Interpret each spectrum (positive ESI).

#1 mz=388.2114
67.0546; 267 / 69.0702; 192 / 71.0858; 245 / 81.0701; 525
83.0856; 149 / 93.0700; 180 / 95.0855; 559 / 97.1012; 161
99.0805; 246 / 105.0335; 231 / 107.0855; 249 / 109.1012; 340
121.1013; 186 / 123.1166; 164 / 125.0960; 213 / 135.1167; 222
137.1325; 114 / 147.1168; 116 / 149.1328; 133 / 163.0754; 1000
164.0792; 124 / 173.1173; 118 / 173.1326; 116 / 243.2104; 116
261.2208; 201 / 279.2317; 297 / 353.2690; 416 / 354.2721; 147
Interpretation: Composition C22H30NO5+; not identified further. This scan alone may not settle the call. (p = 0.96). Eluted at 4.2 min.
Peak assignments: 243.2104: C18H27+; 173.1326: C13H17+; 173.1173: C9H17O3+; 163.0754: C10H11O2+; 149.1328: C11H17+; 147.1168: C11H15+; 137.1325: C10H17+; 135.1167: C10H15+; 125.0960: C8H13O+; 123.1166: C9H15+; 121.1013: C9H13+; 109.1012: C8H13+; 107.0855: C8H11+; 105.0335: C7H5O+; 99.0805: C6H11O+; 97.1012: C7H13+; 95.0855: C7H11+; 93.0700: C7H9+; 83.0856: C6H11+; 81.0701: C6H9+; 71.0858: C5H11+; 69.0702: C5H9+; 67.0546: C5H7+

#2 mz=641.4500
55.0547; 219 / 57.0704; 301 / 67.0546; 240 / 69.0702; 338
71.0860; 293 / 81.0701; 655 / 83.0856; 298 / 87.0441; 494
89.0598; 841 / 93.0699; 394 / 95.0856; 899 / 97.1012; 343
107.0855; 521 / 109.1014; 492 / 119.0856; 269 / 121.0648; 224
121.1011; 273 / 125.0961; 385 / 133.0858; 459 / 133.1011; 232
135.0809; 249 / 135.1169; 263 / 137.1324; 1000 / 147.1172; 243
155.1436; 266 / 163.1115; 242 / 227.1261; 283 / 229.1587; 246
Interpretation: By mass alone: 155.1436 C10H19O+, 147.1172 C11H15+, 137.1324 C10H17+, 135.1169 C10H15+, 135.0809 C9H11O+, 133.1011 C10H13+, 121.1011 C9H13+, 119.0856 C9H11+, 109.1014 C8H13+, 107.0855 C8H11+, 97.1012 C7H13+, 95.0856 C7H11+, 93.0699 C7H9+, 89.0598 C4H9O2+, 87.0441 C4H7O2+, 83.0856 C6H11+, 81.0701 C6H9+, 71.0860 C5H11+, 69.0702 C5H9+, 67.0546 C5H7+, 57.0704 C4H9+, 55.0547 C4H7+. Often a marker: 89.0598 (polyethylene glycol unit); isomers are possible. Tentative formulas, best first: C32H65O12+ (96% of fragment height). Eluted at 4.2 min.

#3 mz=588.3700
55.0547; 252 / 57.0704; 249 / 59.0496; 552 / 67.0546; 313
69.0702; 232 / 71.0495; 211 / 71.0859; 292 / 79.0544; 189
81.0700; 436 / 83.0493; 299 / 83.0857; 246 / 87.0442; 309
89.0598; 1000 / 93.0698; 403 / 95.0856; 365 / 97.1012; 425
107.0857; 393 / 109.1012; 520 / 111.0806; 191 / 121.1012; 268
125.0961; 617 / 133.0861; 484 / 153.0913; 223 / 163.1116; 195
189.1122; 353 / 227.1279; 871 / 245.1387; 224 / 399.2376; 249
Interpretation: Ion C30H54NO10+, likely [M+NH4]+ of C30H50O10; structure open. (p = 0.83). Eluted at 4.1 min.
Peak assignments: 399.2376: C21H35O7+; 245.1387: C12H21O5+; 227.1279: C12H19O4+; 189.1122: C9H17O4+; 163.1116: C11H15O+; 153.0913: C9H13O2+; 133.0861: C6H13O3+; 125.0961: C8H13O+; 121.1012: C9H13+; 111.0806: C7H11O+; 109.1012: C8H13+; 107.0857: C8H11+; 97.1012: C7H13+; 95.0856: C7H11+; 93.0698: C7H9+; 89.0598: C4H9O2+; 87.0442: C4H7O2+; 83.0857: C6H11+; 83.0493: C5H7O+; 81.0700: C6H9+; 79.0544: C6H7+; 71.0859: C5H11+; 71.0495: C4H7O+; 69.0702: C5H9+; 67.0546: C5H7+; 59.0496: C3H7O+; 57.0704: C4H9+; 55.0547: C4H7+

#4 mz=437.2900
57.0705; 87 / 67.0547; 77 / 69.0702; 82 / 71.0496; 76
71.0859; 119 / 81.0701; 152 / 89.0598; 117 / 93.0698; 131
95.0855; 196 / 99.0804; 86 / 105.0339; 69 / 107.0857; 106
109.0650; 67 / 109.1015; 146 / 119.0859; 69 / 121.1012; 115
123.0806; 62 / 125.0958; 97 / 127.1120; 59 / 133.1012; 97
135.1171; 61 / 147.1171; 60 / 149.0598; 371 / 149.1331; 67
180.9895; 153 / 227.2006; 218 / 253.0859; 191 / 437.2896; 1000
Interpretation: Tentatively 2-[2-(2-dodecanoyloxyethoxy)ethoxy]ethyl benzoate, CCCCCCCCCCCC(=O)OCCOCCOCCOC(=O)c1ccccc1 or a related isomer (C25H40O6, [M+H]+). (p = 0.59). Eluted at 4.2 min.
Candidates for C25H40O6 [M+H]+, with the chance of each: 2-[2-(2-dodecanoyloxyethoxy)ethoxy]ethyl benzoate, CCCCCCCCCCCC(=O)OCCOCCOCCOC(=O)c1ccccc1, p=59%; something else, p=41%
Peak assignments: 437.2896: precursor; 227.2006: C14H27O2+; 149.1331: C11H17+; 149.0598: C9H9O2+; 147.1171: C11H15+; 135.1171: C10H15+; 133.1012: C10H13+; 127.1120: C8H15O+; 125.0958: C8H13O+; 123.0806: C8H11O+; 121.1012: C9H13+; 119.0859: C9H11+; 109.1015: C8H13+; 109.0650: C7H9O+; 107.0857: C8H11+; 105.0339: C7H5O+; 99.0804: C6H11O+; 95.0855: C7H11+; 93.0698: C7H9+; 81.0701: C6H9+; 71.0859: C5H11+; 71.0496: C4H7O+; 69.0702: C5H9+; 67.0547: C5H7+; 57.0705: C4H9+

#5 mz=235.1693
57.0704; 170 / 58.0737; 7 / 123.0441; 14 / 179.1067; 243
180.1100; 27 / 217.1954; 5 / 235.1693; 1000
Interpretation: Likely 3,5-Ditert-butyl-4-hydroxybenzaldehyde, CC(C)(C)c1cc(C=O)cc(C(C)(C)C)c1O (C15H22O2, [M+H]+). (p = 0.88). Eluted at 4.2 min.
Candidates for C15H22O2 [M+H]+, with the chance of each: 3,5-Ditert-butyl-4-hydroxybenzaldehyde, CC(C)(C)c1cc(C=O)cc(C(C)(C)C)c1O, p=88%; 3,5-Di-tert-butylsalicylaldehyde, CC(C)(C)c1cc(C=O)c(O)c(C(C)(C)C)c1, p=6%; something else, p=6%
Peak assignments: 235.1693: precursor; 179.1067: C11H15O2+ loss of C4H8; 123.0441: C7H7O2+; 57.0704: C4H9+

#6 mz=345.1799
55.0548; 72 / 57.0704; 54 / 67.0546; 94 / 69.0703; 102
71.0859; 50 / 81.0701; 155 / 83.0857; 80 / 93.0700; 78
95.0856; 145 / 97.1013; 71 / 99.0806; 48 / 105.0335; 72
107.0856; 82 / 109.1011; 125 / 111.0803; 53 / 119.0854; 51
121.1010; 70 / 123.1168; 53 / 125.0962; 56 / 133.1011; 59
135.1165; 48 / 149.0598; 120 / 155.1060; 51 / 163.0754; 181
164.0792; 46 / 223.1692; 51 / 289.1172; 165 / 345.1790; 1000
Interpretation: Tentatively butyl 3-dibutoxyphosphorylpropanoate, CCCCOC(=O)CCP(=O)(OCCCC)OCCCC (C15H31O5P, [M+Na]+). This ion alone may not settle the call. (p = 0.68). Eluted at 4.1 min.
Peak assignments: 345.1790: precursor; 289.1172: C11H23NaO5P+ loss of C4H8; 223.1692: C14H23O2+; 163.0754: C10H11O2+; 155.1060: C9H15O2+; 149.0598: C9H9O2+; 135.1165: C10H15+; 133.1011: C10H13+; 125.0962: C8H13O+; 123.1168: C9H15+; 121.1010: C9H13+; 119.0854: C9H11+; 111.0803: C7H11O+; 109.1011: C8H13+; 107.0856: C8H11+; 105.0335: C7H5O+; 99.0806: C6H11O+; 97.1013: C7H13+; 95.0856: C7H11+; 93.0700: C7H9+; 83.0857: C6H11+; 81.0701: C6H9+; 71.0859: C5H11+; 69.0703: C5H9+; 67.0546: C5H7+; 57.0704: C4H9+; 55.0548: C4H7+

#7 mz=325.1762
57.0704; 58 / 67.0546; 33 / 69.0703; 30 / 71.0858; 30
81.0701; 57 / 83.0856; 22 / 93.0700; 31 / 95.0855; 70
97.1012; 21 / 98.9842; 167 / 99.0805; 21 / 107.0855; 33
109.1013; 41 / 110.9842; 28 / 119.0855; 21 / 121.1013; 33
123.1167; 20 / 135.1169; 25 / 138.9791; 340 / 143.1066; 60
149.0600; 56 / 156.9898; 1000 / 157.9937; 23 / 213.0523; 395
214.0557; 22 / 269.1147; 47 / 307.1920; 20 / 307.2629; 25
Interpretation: Ion C14H30O6P+, likely [M+H]+ of C14H29O6P; structure open. (p = 0.88). Eluted at 4.2 min.
Peak assignments: 269.1147: C10H22O6P+ loss of C4H8; 213.0523: C6H14O6P+; 156.9898: C2H6O6P+; 149.0600: C9H9O2+; 143.1066: C8H15O2+; 138.9791: C2H4O5P+; 109.1013: C8H13+; 98.9842: H4O4P+; 95.0855: C7H11+; 81.0701: C6H9+; 57.0704: C4H9+

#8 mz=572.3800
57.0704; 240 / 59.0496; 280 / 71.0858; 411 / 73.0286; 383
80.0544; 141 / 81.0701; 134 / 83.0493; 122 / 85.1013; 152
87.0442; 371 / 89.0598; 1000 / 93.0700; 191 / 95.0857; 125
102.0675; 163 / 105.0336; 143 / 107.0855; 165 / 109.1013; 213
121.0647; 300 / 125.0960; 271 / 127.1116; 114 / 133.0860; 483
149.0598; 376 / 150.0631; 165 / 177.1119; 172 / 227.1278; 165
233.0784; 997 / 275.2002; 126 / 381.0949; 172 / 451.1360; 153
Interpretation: By mass alone: 109.1013 C8H13+, 107.0855 C8H11+, 95.0857 C7H11+, 93.0700 C7H9+, 89.0598 C4H9O2+, 87.0442 C4H7O2+, 85.1013 C6H13+, 81.0701 C6H9+, 73.0286 C3H5O2+, 71.0858 C5H11+, 59.0496 C3H7O+, 57.0704 C4H9+. Often a marker: 89.0598 (polyethylene glycol unit); isomers are possible. Eluted at 4.2 min.

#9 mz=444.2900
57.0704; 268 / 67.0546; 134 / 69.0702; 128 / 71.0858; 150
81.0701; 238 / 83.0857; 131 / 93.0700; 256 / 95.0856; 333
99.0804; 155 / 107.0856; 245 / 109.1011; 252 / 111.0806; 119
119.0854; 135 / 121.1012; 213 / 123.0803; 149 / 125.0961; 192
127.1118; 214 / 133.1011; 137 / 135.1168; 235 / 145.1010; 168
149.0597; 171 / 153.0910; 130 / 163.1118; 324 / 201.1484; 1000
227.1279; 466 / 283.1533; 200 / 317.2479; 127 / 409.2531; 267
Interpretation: Losses from the precursor: H2O + NH3 to 409.2531. By mass alone: 145.1010 C11H13+, 135.1168 C10H15+, 133.1011 C10H13+, 121.1012 C9H13+, 119.0854 C9H11+, 109.1011 C8H13+, 107.0856 C8H11+, 95.0856 C7H11+, 93.0700 C7H9+, 83.0857 C6H11+, 81.0701 C6H9+, 71.0858 C5H11+, 69.0702 C5H9+, 67.0546 C5H7+, 57.0704 C4H9+. Eluted at 4.2 min.

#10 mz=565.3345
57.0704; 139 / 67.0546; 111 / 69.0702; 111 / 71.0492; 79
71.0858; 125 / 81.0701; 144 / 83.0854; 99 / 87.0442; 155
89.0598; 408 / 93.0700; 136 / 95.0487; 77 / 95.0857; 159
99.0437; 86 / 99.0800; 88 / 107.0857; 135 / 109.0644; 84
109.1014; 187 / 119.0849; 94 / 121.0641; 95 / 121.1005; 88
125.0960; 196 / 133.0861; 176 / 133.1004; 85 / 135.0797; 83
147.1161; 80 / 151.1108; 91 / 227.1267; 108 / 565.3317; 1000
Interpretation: Tentative composition C29H50NaO9+. This ion alone may not settle the call. (p = 0.71). Eluted at 4.1 min.
Peak assignments: 565.3317: precursor; 151.1108: C10H15O+; 147.1161: C11H15+; 135.0797: C9H11O+; 133.1004: C10H13+; 133.0861: C6H13O3+; 125.0960: C8H13O+; 121.1005: C9H13+; 121.0641: C8H9O+; 119.0849: C9H11+; 109.1014: C8H13+; 109.0644: C7H9O+; 107.0857: C8H11+; 99.0800: C6H11O+; 99.0437: C5H7O2+; 95.0857: C7H11+; 95.0487: C6H7O+; 93.0700: C7H9+; 89.0598: C4H9O2+; 87.0442: C4H7O2+; 83.0854: C6H11+; 81.0701: C6H9+; 71.0858: C5H11+; 71.0492: C4H7O+; 69.0702: C5H9+; 67.0546: C5H7+; 57.0704: C4H9+

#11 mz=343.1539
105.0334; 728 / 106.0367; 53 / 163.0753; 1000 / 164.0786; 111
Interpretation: Tentatively Di(propylene glycol) dibenzoate, CC(COCC(C)OC(=O)c1ccccc1)OC(=O)c1ccccc1 (C20H22O5, [M+H]+). (p = 0.61). Eluted at 4.2 min.
Candidates for C20H22O5 [M+H]+, with the chance of each: Di(propylene glycol) dibenzoate, CC(COCC(C)OC(=O)c1ccccc1)OC(=O)c1ccccc1, p=61%; 2-(2-benzoyloxypropoxy)propyl benzoate, CC(COC(=O)c1ccccc1)OCC(C)OC(=O)c1ccccc1, p=11%; 3-(3-benzoyloxypropoxy)propyl benzoate, O=C(OCCCOCCCOC(=O)c1ccccc1)c1ccccc1, p=10%; 2-(1-benzoyloxypropan-2-yloxy)propyl benzoate, CC(COC(=O)c1ccccc1)OC(C)COC(=O)c1ccccc1, p=9%; something else, p=9%
Peak assignments: 163.0753: C10H11O2+; 105.0334: C7H5O+

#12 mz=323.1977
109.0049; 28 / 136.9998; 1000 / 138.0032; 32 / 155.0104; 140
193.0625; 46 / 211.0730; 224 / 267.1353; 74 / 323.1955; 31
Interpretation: Likely butyl 3-dibutoxyphosphorylpropanoate, CCCCOC(=O)CCP(=O)(OCCCC)OCCCC (C15H31O5P, [M+H]+). Likely class: Organic phosphonic acids and derivatives. (p = 0.73). Eluted at 4.1 min.
Candidates for C15H31O5P [M+H]+, with the chance of each: butyl 3-dibutoxyphosphorylpropanoate, CCCCOC(=O)CCP(=O)(OCCCC)OCCCC, p=73%; something else, p=27%
Peak assignments: 323.1955: precursor; 267.1353: C11H24O5P+ loss of C4H8; 211.0730: C7H16O5P+; 193.0625: C7H14O4P+; 155.0104: C3H8O5P+; 136.9998: C3H6O4P+

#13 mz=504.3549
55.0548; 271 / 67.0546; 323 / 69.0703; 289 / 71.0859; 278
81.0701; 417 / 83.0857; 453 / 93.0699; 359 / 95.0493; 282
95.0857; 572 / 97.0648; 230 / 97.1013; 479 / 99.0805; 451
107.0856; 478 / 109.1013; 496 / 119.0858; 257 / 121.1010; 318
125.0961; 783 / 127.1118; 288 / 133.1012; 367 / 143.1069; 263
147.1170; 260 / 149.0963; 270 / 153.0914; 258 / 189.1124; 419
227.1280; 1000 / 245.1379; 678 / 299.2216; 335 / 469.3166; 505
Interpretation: Tentative composition C26H50NO8+. Eluted at 4.1 min.
Peak assignments: 469.3166: C26H45O7+ loss of H2O + NH3; 299.2216: C17H31O4+; 245.1379: C12H21O5+; 227.1280: C12H19O4+; 189.1124: C9H17O4+; 153.0914: C9H13O2+; 149.0963: C10H13O+; 147.1170: C11H15+; 143.1069: C8H15O2+; 133.1012: C10H13+; 127.1118: C8H15O+; 125.0961: C8H13O+; 121.1010: C9H13+; 119.0858: C9H11+; 109.1013: C8H13+; 107.0856: C8H11+; 99.0805: C6H11O+; 97.1013: C7H13+; 97.0648: C6H9O+; 95.0857: C7H11+; 95.0493: C6H7O+; 93.0699: C7H9+; 83.0857: C6H11+; 81.0701: C6H9+; 71.0859: C5H11+; 69.0703: C5H9+; 67.0546: C5H7+; 55.0548: C4H7+

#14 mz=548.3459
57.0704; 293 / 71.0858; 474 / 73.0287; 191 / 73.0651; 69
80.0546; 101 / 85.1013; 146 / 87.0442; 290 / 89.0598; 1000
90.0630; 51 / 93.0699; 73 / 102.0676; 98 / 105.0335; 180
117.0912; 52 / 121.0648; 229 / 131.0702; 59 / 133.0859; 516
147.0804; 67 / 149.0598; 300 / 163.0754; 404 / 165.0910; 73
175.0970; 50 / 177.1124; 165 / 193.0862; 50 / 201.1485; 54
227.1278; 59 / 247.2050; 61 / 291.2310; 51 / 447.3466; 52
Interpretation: Tentative composition C27H50NO10+. Eluted at 4.2 min.
Peak assignments: 291.2310: C19H31O2+; 247.2050: C17H27O+; 227.1278: C12H19O4+; 201.1485: C11H21O3+; 193.0862: C11H13O3+; 177.1124: C8H17O4+; 175.0970: C8H15O4+; 165.0910: C10H13O2+; 163.0754: C10H11O2+; 149.0598: C9H9O2+; 147.0804: C10H11O+; 133.0859: C6H13O3+; 131.0702: C6H11O3+; 121.0648: C8H9O+; 117.0912: C6H13O2+; 105.0335: C7H5O+; 93.0699: C7H9+; 89.0598: C4H9O2+; 87.0442: C4H7O2+; 85.1013: C6H13+; 73.0651: C4H9O+; 73.0287: C3H5O2+; 71.0858: C5H11+; 57.0704: C4H9+

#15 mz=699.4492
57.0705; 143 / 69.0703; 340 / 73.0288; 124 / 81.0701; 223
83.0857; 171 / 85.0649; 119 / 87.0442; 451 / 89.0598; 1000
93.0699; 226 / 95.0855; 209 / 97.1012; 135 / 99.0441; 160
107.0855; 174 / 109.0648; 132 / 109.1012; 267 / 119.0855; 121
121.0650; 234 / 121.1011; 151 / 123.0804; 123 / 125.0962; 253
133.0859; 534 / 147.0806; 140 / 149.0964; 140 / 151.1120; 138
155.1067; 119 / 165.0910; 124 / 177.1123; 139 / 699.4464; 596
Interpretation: By mass alone: 149.0964 C10H13O+, 121.1011 C9H13+, 119.0855 C9H11+, 109.1012 C8H13+, 107.0855 C8H11+, 97.1012 C7H13+, 95.0855 C7H11+, 93.0699 C7H9+, 89.0598 C4H9O2+, 87.0442 C4H7O2+, 83.0857 C6H11+, 81.0701 C6H9+, 73.0288 C3H5O2+, 69.0703 C5H9+, 57.0705 C4H9+. Often a marker: 89.0598 (polyethylene glycol unit); isomers are possible. Tentative formulas, best first: C41H63O9+ (100% of fragment height). Eluted at 4.2 min.

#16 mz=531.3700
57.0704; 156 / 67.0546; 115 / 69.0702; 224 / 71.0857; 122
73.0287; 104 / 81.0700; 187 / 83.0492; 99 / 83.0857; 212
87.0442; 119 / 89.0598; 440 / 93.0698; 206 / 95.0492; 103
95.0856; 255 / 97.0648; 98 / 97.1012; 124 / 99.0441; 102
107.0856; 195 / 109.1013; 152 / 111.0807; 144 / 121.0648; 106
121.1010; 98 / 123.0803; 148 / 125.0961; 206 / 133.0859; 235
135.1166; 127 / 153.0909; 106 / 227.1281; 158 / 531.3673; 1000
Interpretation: By mass alone: 135.1166 C10H15+, 121.1010 C9H13+, 109.1013 C8H13+, 107.0856 C8H11+, 97.1012 C7H13+, 95.0856 C7H11+, 93.0698 C7H9+, 89.0598 C4H9O2+, 87.0442 C4H7O2+, 83.0857 C6H11+, 81.0700 C6H9+, 73.0287 C3H5O2+, 71.0857 C5H11+, 69.0702 C5H9+, 67.0546 C5H7+, 57.0704 C4H9+. Often a marker: 89.0598 (polyethylene glycol unit); isomers are possible. Eluted at 4.1 min.

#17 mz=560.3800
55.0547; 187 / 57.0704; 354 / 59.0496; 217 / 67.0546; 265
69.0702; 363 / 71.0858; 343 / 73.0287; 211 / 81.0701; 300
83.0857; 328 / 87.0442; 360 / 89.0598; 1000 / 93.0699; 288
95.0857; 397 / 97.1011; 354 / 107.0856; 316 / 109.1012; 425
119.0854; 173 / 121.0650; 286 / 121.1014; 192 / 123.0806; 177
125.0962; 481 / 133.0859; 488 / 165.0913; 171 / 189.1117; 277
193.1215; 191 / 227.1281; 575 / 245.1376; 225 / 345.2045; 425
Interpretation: Ion C29H54NO9+, likely [M+NH4]+ of C29H50O9; structure open. This scan alone may not settle the call. (p = 0.71). Eluted at 4.1 min.
Peak assignments: 245.1376: C12H21O5+; 227.1281: C12H19O4+; 193.1215: C12H17O2+; 189.1117: C9H17O4+; 165.0913: C10H13O2+; 133.0859: C6H13O3+; 125.0962: C8H13O+; 123.0806: C8H11O+; 121.1014: C9H13+; 121.0650: C8H9O+; 119.0854: C9H11+; 109.1012: C8H13+; 107.0856: C8H11+; 97.1011: C7H13+; 95.0857: C7H11+; 93.0699: C7H9+; 89.0598: C4H9O2+; 87.0442: C4H7O2+; 83.0857: C6H11+; 81.0701: C6H9+; 73.0287: C3H5O2+; 71.0858: C5H11+; 69.0702: C5H9+; 67.0546: C5H7+; 59.0496: C3H7O+; 57.0704: C4H9+; 55.0547: C4H7+

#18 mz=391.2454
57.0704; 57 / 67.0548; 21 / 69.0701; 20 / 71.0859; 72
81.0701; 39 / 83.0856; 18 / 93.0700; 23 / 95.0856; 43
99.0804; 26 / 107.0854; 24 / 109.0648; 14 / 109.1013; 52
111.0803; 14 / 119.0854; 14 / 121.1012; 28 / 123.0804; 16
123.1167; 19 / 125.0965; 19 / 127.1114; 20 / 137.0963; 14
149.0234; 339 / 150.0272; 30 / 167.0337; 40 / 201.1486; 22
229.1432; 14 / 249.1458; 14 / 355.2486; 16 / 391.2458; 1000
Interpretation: Ion C21H36NaO5+, likely [M+Na]+ of C21H36O5; structure open. This scan alone may not settle the call. (p = 0.88). Eluted at 4.1 min.
Peak assignments: 391.2458: precursor; 355.2486: C20H35O5+ loss of CHNa; 249.1458: C13H22NaO3+; 229.1432: C12H21O4+; 201.1486: C11H21O3+; 167.0337: C8H7O4+; 149.0234: C8H5O3+; 137.0963: C9H13O+; 127.1114: C8H15O+; 125.0965: C8H13O+; 123.1167: C9H15+; 123.0804: C8H11O+; 121.1012: C9H13+; 119.0854: C9H11+; 111.0803: C7H11O+; 109.1013: C8H13+; 109.0648: C7H9O+; 107.0854: C8H11+; 99.0804: C6H11O+; 95.0856: C7H11+; 93.0700: C7H9+; 83.0856: C6H11+; 81.0701: C6H9+; 71.0859: C5H11+; 69.0701: C5H9+; 67.0548: C5H7+; 57.0704: C4H9+

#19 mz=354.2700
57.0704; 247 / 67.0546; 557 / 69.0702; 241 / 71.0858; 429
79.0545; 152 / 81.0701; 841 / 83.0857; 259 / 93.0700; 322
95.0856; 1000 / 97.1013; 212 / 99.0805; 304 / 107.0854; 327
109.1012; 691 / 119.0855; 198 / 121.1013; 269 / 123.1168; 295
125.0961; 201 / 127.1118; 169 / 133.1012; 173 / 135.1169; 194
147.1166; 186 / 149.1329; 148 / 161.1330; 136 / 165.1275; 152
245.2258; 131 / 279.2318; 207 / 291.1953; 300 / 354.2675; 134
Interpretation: Tentative composition C21H37O4+. What was isolated is the M+1 isotope of that ion. (p = 0.69). Eluted at 4.1 min.

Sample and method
Organism or sample type: Homo sapiens
MS platform: Q Exactive
Study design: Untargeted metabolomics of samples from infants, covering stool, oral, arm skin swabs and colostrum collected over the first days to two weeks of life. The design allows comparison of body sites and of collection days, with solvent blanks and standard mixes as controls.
This injection: extract: ethanol-water (9:1); method: C18 reverse phase, positive ESI, Q Exactive; material: arm skin swab; time: day 5
